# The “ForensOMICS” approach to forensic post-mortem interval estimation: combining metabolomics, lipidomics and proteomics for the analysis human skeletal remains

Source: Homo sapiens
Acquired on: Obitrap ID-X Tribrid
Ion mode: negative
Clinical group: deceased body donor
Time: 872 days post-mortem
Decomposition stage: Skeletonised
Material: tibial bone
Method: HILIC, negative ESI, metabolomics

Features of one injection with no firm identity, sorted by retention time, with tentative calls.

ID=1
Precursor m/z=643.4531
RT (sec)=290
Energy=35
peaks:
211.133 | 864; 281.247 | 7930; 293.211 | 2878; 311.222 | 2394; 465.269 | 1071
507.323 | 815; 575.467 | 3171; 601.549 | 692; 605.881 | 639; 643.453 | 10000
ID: Formula candidates: C34H63N2O9- (78% of fragment height).

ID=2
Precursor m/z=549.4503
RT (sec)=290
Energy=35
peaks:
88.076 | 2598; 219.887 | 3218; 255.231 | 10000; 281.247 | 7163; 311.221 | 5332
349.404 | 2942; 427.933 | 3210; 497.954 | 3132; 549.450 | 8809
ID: Ion formula probably C34H61O5-.
Peak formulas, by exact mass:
  255.231 = C16H31O2-
  281.247 = C18H33O2-
  311.221 = C18H31O4-
  549.450 = C34H61O5- (precursor)

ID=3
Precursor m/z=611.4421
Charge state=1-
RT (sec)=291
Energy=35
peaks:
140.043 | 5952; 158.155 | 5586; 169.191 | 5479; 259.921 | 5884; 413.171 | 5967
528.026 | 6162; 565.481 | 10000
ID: Ion formula probably C36H64ClO5-. This ion alone may not settle the call. Some main peaks are unassigned, so the spectrum may be mixed.

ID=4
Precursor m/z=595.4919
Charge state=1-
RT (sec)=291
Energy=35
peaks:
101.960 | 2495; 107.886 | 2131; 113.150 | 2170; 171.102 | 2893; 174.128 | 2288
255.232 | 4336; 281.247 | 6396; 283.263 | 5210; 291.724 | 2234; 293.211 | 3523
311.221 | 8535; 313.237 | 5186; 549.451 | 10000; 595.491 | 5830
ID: Ion formula probably C36H67O6-.
Peak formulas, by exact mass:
  171.102 = C9H15O3-
  255.232 = C16H31O2-
  281.247 = C18H33O2-
  283.263 = C18H35O2-
  293.211 = C18H29O3-
  311.221 = C18H31O4-
  313.237 = C18H33O4-
  549.451 = C34H61O5- loss of C2H6O
  595.491 = C36H67O6- (precursor)

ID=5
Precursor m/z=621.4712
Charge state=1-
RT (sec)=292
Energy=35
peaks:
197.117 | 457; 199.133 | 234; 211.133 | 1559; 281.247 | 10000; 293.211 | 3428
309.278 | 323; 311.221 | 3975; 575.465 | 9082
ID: Ion formula probably C37H65O7-.
Peak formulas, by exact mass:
  197.117 = C11H17O3-
  211.133 = C12H19O3-
  281.247 = C18H33O2-
  293.211 = C18H29O3-
  311.221 = C18H31O4-
  575.465 = C36H63O5- loss of CH2O2

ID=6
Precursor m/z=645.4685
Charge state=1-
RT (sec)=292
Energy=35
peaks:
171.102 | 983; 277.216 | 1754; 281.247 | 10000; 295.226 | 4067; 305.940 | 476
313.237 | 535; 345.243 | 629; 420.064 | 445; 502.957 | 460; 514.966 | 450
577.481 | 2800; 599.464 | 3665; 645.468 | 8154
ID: Ion formula probably C37H66NaO7-. This ion alone may not settle the call.
Peak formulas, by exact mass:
  171.102 = C9H15O3-
  599.464 = C36H64NaO5- loss of CH2O2
  645.468 = C37H66NaO7- (precursor)

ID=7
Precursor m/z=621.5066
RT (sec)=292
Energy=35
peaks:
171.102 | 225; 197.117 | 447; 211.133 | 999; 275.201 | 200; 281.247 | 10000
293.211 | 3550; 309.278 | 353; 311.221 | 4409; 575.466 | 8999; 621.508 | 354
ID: Ion formula probably C38H69O6-. The spectrum may be mixed.
Peak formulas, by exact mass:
  197.117 = C11H17O3-
  211.133 = C12H19O3-
  281.247 = C18H33O2-
  293.211 = C18H29O3-
  311.221 = C18H31O4-
  575.466 = C36H63O5- loss of C2H6O
  621.508 = C38H69O6- (precursor)

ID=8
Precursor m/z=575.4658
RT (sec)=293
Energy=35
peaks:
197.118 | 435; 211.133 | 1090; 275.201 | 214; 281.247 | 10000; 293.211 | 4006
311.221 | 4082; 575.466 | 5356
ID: Ion formula probably C36H63O5-. Class: Fatty Acyls.
Peak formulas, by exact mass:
  197.118 = C11H17O3-
  211.133 = C12H19O3-
  281.247 = C18H33O2-
  293.211 = C18H29O3-
  311.221 = C18H31O4-
  575.466 = C36H63O5- (precursor)

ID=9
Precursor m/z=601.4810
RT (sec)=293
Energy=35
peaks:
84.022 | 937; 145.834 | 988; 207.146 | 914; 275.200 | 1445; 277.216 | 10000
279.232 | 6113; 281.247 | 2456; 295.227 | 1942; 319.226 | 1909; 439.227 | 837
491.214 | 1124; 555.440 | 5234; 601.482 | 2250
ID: C38H65O5-; most likely C38H66O5 as [M-H]-. No structure assigned. This scan alone may not settle the call.
Peak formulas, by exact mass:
  275.200 = C18H27O2-
  277.216 = C18H29O2-
  279.232 = C18H31O2-
  281.247 = C18H33O2-
  295.227 = C18H31O3-
  319.226 = C20H31O3-
  555.440 = C36H59O4- loss of C2H6O
  601.482 = C38H65O5- (precursor)

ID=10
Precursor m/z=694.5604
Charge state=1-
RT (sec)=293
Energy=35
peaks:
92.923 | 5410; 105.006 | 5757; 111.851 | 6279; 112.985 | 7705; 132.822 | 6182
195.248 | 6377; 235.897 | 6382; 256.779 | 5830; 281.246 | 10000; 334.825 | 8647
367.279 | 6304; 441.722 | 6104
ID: Reads as inorganic or metal-containing ion.

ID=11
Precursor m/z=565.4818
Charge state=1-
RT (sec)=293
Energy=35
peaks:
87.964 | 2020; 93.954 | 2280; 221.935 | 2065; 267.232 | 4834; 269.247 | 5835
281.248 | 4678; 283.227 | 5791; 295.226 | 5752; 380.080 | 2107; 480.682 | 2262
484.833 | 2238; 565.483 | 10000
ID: Ion formula probably C35H65O5-.
Peak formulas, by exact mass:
  267.232 = C17H31O2-
  269.247 = C17H33O2-
  281.248 = C18H33O2-
  283.227 = C17H31O3-
  295.226 = C18H31O3-
  565.483 = C35H65O5- (precursor)

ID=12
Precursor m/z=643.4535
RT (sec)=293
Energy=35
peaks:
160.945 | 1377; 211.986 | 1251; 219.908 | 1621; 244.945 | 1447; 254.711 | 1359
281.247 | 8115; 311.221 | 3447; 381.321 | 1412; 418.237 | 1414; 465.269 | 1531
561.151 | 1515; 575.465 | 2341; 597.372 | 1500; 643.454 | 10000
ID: Ion formula probably C37H64NaO7-. This ion alone may not settle the call.

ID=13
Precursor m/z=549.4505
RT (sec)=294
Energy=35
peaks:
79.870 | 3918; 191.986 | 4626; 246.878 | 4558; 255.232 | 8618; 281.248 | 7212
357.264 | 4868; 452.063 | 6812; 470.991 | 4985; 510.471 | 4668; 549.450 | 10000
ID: The ion is C34H61O5-. This scan alone may not settle the call.

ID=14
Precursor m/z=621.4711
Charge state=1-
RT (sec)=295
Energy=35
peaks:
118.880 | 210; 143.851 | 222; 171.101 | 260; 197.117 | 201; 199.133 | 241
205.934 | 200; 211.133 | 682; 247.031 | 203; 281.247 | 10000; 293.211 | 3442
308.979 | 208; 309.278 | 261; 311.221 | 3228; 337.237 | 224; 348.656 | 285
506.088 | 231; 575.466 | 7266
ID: Ion formula probably C37H65O7-.
Peak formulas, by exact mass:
  211.133 = C12H19O3-
  281.247 = C18H33O2-
  293.211 = C18H29O3-
  311.221 = C18H31O4-
  575.466 = C36H63O5- loss of CH2O2

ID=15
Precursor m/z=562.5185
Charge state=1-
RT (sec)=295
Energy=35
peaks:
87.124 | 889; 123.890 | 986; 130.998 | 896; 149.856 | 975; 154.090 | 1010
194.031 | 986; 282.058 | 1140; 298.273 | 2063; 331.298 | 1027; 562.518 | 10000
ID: Ion formula probably C36H68NO3-. This scan alone may not settle the call.

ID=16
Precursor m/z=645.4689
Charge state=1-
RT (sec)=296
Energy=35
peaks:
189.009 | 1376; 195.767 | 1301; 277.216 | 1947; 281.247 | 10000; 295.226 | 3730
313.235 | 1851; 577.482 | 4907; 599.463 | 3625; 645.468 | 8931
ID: Ion formula probably C37H66NaO7-. This ion alone may not settle the call.
Peak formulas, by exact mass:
  599.463 = C36H64NaO5- loss of CH2O2
  645.468 = C37H66NaO7- (precursor)

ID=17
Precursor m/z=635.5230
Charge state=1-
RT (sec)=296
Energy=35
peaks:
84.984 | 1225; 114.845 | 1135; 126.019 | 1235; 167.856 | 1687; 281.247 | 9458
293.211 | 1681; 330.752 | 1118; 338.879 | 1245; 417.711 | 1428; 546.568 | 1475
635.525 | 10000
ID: Ion formula probably C39H71O6-.
Peak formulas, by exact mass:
  281.247 = C18H33O2-
  293.211 = C18H29O3-
  635.525 = C39H71O6- (precursor)
Ranked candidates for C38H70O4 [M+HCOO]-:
  Polyoxyethylene dioleate, CCCCCCCCC=CCCCCCCCC(=O)OCCOC(=O)CCCCCCCC=CCCCCCCCC 0.30
  other 0.70

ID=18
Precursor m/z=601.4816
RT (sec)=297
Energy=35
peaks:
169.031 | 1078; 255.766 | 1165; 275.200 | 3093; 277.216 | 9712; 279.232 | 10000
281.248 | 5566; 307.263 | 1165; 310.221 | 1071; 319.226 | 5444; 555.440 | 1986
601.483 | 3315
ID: The ion is C38H65O5-. This scan alone may not settle the call.
Peak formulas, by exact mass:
  275.200 = C18H27O2-
  277.216 = C18H29O2-
  279.232 = C18H31O2-
  281.248 = C18H33O2-
  307.263 = C20H35O2-
  319.226 = C20H31O3-
  555.440 = C36H59O4- loss of C2H6O
  601.483 = C38H65O5- (precursor)

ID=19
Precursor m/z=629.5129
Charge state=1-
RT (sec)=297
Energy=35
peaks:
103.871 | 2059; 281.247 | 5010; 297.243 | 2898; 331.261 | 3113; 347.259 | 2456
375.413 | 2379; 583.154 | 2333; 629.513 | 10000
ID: Ion formula probably C40H69O5-.
Peak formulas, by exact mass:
  281.247 = C18H33O2-
  297.243 = C18H33O3-
  331.261 = C22H35O2-
  347.259 = C22H35O3-
  629.513 = C40H69O5- (precursor)

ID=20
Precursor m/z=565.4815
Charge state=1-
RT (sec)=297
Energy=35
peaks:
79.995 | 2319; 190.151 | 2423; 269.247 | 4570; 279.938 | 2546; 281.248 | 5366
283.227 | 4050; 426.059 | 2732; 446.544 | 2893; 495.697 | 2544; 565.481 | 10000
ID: Ion formula probably C35H65O5-.

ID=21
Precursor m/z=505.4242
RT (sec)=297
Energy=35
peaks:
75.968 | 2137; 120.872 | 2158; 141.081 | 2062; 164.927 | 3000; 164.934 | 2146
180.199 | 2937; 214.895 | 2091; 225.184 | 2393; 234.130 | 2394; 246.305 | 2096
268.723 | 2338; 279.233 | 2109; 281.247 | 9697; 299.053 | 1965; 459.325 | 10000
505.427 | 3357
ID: Ion formula probably C32H57O4-. This scan alone may not settle the call. Some main peaks are unassigned, so the spectrum may be mixed.

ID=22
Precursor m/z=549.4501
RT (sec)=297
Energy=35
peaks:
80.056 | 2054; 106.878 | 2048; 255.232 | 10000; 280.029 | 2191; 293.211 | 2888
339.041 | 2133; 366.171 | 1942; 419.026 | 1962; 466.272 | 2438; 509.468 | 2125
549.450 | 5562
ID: Ion formula probably C34H61O5-.

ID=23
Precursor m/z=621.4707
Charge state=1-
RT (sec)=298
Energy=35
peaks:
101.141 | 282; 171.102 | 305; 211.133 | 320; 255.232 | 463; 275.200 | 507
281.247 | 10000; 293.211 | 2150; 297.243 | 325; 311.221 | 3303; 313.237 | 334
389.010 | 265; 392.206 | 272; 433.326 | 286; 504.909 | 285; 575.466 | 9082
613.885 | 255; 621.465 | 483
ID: Ion formula probably C37H65O7-.
Peak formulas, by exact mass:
  255.232 = C16H31O2-
  275.200 = C18H27O2-
  281.247 = C18H33O2-
  293.211 = C18H29O3-
  311.221 = C18H31O4-
  575.466 = C36H63O5- loss of CH2O2
  621.465 = C37H65O7- (precursor)

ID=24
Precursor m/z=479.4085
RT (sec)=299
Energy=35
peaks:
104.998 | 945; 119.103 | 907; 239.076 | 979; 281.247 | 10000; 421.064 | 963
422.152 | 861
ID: Ion formula probably C30H55O4-.
Peak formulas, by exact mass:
  281.247 = C18H33O2-
Ranked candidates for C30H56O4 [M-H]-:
  3-[(Z)-octadec-9-enoyl]oxydodecanoic acid, CCCCCCCCC=CCCCCCCCC(=O)OC(CCCCCCCCC)CC(=O)O 0.30
  7-[(Z)-octadec-9-enoyl]oxydodecanoic acid, CCCCCCCCC=CCCCCCCCC(=O)OC(CCCCC)CCCCCC(=O)O 0.07
  other 0.63

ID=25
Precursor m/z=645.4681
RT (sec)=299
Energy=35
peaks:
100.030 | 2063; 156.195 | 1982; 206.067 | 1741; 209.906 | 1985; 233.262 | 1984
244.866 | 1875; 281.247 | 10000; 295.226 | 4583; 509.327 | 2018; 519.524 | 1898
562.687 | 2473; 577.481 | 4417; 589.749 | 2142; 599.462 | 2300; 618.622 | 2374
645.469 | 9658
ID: Ion formula probably C37H66NaO7-. This ion alone may not settle the call.
Peak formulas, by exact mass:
  599.462 = C36H64NaO5- loss of CH2O2
  645.469 = C37H66NaO7- (precursor)
